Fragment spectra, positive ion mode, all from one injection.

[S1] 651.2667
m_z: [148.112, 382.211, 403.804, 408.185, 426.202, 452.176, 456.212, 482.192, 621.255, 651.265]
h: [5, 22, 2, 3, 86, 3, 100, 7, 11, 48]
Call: Mass differences fit CH2O to 621.255. C33H39N4O10+; most likely C33H38N4O10 as [M+H]+. No structure assigned. A better scan would help confirm this. RT 4.8 min.

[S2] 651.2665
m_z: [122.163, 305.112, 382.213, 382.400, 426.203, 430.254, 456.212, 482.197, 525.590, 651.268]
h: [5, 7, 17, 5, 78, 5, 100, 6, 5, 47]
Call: C33H39N4O10+; most likely C33H38N4O10 as [M+H]+. No structure assigned. A better scan would help confirm this. RT 4.8 min.

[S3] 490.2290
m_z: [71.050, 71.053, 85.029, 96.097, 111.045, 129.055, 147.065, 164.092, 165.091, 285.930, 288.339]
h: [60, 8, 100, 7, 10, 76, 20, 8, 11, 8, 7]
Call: Peaks explained: 129.055 C6H9O3+, 85.029 C4H5O2+. Tentatively Eugenol rutinoside, C=CCc1ccc(OC2OC(COC3OC(C)C(O)C(O)C3O)C(O)C(O)C2O)c(OC)c1 or a related isomer (C22H32O11, [M+NH4]+). RT 4.8 min.
Ranked candidates for C22H32O11 [M+NH4]+: Eugenol rutinoside, C=CCc1ccc(OC2OC(COC3OC(C)C(O)C(O)C3O)C(O)C(O)C2O)c(OC)c1 0.35; something else 0.65

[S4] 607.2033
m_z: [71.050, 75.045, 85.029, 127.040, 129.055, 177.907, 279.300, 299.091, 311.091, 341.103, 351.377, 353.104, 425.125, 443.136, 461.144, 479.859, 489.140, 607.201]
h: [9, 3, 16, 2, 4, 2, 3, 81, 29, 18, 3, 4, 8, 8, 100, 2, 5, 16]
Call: Mass differences fit C6H10O4 to 461.144. [M+H]+ of C29H34O14; probably embinin, COc1ccc(-c2cc(=O)c3c(O)c(C4OC(CO)C(O)C(O)C4OC4OC(C)C(O)C(O)C4O)c(OC)cc3o2)cc1 or a near isomer. RT 4.9 min.

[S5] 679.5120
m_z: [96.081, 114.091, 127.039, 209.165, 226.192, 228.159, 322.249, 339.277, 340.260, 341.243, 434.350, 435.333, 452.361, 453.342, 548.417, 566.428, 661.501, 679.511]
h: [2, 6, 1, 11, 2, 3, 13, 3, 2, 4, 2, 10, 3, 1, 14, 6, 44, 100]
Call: Mass differences fit H2O to 661.501. Tentatively O=C1CCCCCNC(=O)CCCCCNC(=O)CCCCCNC(=O)CCCCCNC(=O)CCCCCNC(=O)CCCCCN1 (C36H66N6O6, [M+H]+). Class: Lactams. RT 4.7 min.
Ranked candidates for C36H66N6O6 [M+H]+: O=C1CCCCCNC(=O)CCCCCNC(=O)CCCCCNC(=O)CCCCCNC(=O)CCCCCNC(=O)CCCCCN1 0.60; something else 0.40

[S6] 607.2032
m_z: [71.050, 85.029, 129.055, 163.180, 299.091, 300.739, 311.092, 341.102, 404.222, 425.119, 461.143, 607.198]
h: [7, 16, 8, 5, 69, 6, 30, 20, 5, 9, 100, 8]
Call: Assigned ions: 461.143 C23H25O10+, 299.091 C17H15O5+. [M+H]+ of C29H34O14; probably embinin, COc1ccc(-c2cc(=O)c3c(O)c(C4OC(CO)C(O)C(O)C4OC4OC(C)C(O)C(O)C4O)c(OC)cc3o2)cc1 or a near isomer. RT 4.7 min.

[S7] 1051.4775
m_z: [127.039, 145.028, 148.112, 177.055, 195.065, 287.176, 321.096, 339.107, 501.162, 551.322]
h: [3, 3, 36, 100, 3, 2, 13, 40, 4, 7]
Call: Best ion formula, uncertain: C50H76NaO22+. This ion alone may not settle the call. RT 4.6 min.

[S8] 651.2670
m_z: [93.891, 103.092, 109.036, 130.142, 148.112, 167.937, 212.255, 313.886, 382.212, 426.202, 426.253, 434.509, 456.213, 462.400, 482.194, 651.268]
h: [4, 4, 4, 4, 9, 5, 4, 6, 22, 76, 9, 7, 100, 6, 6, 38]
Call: Best ion formula, uncertain: C33H39N4O10+. A better scan would help confirm this. RT 4.6 min.

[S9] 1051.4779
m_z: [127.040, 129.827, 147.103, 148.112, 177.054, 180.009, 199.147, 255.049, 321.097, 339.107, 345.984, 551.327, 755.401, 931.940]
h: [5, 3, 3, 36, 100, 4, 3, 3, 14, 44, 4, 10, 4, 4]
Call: Best ion formula, uncertain: C50H76NaO22+. This ion alone may not settle the call. RT 4.6 min.

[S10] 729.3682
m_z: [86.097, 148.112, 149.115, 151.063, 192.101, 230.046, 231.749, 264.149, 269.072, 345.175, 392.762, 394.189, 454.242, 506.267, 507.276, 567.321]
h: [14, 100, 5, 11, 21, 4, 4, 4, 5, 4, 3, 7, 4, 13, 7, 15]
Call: C37H53N4O11+; most likely C37H52N4O11 as [M+H]+. No structure assigned. RT 4.6 min.

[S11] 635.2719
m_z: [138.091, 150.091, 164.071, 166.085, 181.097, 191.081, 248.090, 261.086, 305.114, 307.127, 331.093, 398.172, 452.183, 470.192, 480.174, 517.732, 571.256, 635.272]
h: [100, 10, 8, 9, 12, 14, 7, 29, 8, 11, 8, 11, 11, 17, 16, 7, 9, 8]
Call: Assigned ions: 470.192 C24H28N3O7+, 261.086 C13H13N2O4+, 138.091 C8H12NO+. C33H39N4O9+; most likely C33H38N4O9 as [M+H]+. No structure assigned. Class: Tetrapyrroles and derivatives. RT 4.8 min.

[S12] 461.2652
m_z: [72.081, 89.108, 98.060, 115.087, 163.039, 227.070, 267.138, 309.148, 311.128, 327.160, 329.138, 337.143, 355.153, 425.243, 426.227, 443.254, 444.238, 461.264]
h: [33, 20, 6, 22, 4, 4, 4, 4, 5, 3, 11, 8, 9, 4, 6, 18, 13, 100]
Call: Mass differences fit NH3 to 444.238, H2O to 443.254. C25H37N2O6+; most likely C25H36N2O6 as [M+H]+. No structure assigned. RT 4.7 min.

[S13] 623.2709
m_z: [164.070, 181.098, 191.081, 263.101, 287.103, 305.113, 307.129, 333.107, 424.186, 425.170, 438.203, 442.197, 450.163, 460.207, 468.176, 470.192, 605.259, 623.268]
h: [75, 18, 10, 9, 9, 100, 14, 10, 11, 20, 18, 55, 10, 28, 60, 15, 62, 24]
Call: Mass differences fit H2O to 605.259. C32H39N4O9+; most likely C32H38N4O9 as [M+H]+. No structure assigned. RT 4.5 min.

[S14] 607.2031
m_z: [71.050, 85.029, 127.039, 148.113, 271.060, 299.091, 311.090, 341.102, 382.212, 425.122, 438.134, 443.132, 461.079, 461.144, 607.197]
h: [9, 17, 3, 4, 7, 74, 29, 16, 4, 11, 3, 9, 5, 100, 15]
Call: Mass differences fit C6H10O4 to 461.144. Main product ions: 461.144 C23H25O10+, 311.090 C18H15O5+, 299.091 C17H15O5+, 85.029 C4H5O2+. [M+H]+ of C29H34O14; probably embinin, COc1ccc(-c2cc(=O)c3c(O)c(C4OC(CO)C(O)C(O)C4OC4OC(C)C(O)C(O)C4O)c(OC)cc3o2)cc1 or a near isomer. RT 4.7 min.

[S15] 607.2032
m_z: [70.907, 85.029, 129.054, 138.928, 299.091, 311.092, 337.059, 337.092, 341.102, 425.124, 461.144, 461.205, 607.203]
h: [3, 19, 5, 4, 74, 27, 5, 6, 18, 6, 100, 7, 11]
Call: Mass differences fit C6H10O4 to 461.144. Assigned ions: 461.144 C23H25O10+, 311.092 C18H15O5+, 299.091 C17H15O5+. [M+H]+ of C29H34O14; probably embinin, COc1ccc(-c2cc(=O)c3c(O)c(C4OC(CO)C(O)C(O)C4OC4OC(C)C(O)C(O)C4O)c(OC)cc3o2)cc1 or a near isomer. RT 4.7 min.

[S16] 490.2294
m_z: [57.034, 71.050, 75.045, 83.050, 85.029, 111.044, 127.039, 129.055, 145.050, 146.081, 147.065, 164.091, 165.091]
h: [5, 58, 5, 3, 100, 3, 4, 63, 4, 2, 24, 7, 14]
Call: Main product ions: 129.055 C6H9O3+, 85.029 C4H5O2+. Tentatively Eugenol rutinoside, C=CCc1ccc(OC2OC(COC3OC(C)C(O)C(O)C3O)C(O)C(O)C2O)c(OC)c1 or a related isomer (C22H32O11, [M+NH4]+). RT 4.8 min.
Ranked candidates for C22H32O11 [M+NH4]+: Eugenol rutinoside, C=CCc1ccc(OC2OC(COC3OC(C)C(O)C(O)C3O)C(O)C(O)C2O)c(OC)c1 0.35; something else 0.65

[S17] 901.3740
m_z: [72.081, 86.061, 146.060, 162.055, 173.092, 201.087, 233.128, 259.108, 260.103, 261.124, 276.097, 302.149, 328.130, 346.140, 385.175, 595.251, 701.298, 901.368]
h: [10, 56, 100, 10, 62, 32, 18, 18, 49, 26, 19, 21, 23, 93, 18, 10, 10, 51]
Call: By mass alone: 173.092 C7H13N2O3+, 86.061 C4H8NO+, 72.081 C4H10N+. RT 4.7 min.

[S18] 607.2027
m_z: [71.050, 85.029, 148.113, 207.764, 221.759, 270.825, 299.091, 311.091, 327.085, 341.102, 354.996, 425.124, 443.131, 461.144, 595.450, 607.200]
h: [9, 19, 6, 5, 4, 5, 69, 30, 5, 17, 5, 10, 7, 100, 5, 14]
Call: Mass differences fit C6H10O4 to 461.144. [M+H]+ of C29H34O14; probably embinin, COc1ccc(-c2cc(=O)c3c(O)c(C4OC(CO)C(O)C(O)C4OC4OC(C)C(O)C(O)C4O)c(OC)cc3o2)cc1 or a near isomer. RT 4.7 min.

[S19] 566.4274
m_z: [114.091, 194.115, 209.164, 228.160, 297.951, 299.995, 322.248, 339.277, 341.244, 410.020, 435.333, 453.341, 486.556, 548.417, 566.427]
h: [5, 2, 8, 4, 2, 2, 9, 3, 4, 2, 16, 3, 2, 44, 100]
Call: Mass differences fit H2O to 548.417. Main product ions: 548.417 C30H54N5O4+, 435.333 C24H43N4O3+. Tentatively O=C1CCCCCNC(=O)CCCCCNC(=O)CCCCCNC(=O)CCCCCNC(=O)CCCCCN1 (C30H55N5O5, [M+H]+). Class: Lactams. RT 4.5 min.
Ranked candidates for C30H55N5O5 [M+H]+: O=C1CCCCCNC(=O)CCCCCNC(=O)CCCCCNC(=O)CCCCCNC(=O)CCCCCN1 0.64; something else 0.36

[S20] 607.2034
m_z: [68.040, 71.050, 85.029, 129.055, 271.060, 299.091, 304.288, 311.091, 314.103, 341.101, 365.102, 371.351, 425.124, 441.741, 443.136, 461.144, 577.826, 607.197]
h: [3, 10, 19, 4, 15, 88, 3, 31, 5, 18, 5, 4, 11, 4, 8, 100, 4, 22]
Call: Mass differences fit C6H10O4 to 461.144. [M+H]+ of C29H34O14; probably embinin, COc1ccc(-c2cc(=O)c3c(O)c(C4OC(CO)C(O)C(O)C4OC4OC(C)C(O)C(O)C4O)c(OC)cc3o2)cc1 or a near isomer. RT 4.7 min.

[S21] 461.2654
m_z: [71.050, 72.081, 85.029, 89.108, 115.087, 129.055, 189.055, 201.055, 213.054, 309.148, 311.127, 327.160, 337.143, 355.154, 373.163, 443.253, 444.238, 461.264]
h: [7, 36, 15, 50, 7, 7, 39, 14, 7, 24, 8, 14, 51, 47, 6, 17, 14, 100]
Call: Mass differences fit NH3 to 444.238. Best ion formula, uncertain: C25H37N2O6+. RT 4.8 min.

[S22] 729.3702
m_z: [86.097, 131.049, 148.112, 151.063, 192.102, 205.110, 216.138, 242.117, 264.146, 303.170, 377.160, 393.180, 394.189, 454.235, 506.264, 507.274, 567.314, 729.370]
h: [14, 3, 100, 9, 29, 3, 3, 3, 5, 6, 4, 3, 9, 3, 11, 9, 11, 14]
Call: Fragments: 192.102 C11H14NO2+, 148.112 C10H14N+, 86.097 C5H12N+. C37H53N4O11+; most likely C37H52N4O11 as [M+H]+. No structure assigned. RT 4.6 min.

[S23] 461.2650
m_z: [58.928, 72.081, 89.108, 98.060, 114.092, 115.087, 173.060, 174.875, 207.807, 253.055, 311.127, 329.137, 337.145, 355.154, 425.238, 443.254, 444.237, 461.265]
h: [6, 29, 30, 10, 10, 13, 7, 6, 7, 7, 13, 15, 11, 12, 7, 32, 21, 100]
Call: Mass differences fit NH3 to 444.237, H2O to 443.254. Fragment formulas: 443.254 C25H35N2O5+, 89.108 C4H13N2+, 72.081 C4H10N+. C25H37N2O6+; most likely C25H36N2O6 as [M+H]+. No structure assigned. RT 4.7 min.

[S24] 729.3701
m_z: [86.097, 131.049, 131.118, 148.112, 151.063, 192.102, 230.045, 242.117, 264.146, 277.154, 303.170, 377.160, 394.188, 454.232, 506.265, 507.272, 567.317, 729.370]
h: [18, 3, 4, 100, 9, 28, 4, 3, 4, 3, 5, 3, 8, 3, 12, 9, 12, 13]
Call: Mass differences fit C6H10O5 to 567.317. C37H53N4O11+; most likely C37H52N4O11 as [M+H]+. No structure assigned. Class: Carboxylic acids and derivatives. RT 4.5 min.

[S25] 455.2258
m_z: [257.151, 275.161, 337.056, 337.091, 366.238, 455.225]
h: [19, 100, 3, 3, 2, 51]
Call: Mass differences fit C6H12O6 to 275.161. Best ion formula, uncertain: C21H36NaO9+. RT 4.6 min.

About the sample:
Source: Encephalartos altensteinii
Instrument: Orbitrap Fusion
Study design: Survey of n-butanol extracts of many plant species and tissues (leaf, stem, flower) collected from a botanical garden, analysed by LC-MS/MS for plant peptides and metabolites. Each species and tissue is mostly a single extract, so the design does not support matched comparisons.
Setting: botanical garden, adult live plants
Material: leaf
Project: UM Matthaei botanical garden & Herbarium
